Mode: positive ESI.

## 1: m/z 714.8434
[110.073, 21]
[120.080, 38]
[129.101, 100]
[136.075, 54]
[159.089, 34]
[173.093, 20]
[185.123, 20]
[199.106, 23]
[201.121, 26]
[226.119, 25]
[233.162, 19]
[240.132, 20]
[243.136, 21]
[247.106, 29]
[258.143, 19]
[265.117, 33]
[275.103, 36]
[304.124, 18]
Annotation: Formula: undetermined. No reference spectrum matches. Retention time: 5.6 min.

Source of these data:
Organism: Homo sapiens
MS platform: maXis
Material: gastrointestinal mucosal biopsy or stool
Method: aqueous extract, maXis
Title: Human dataset
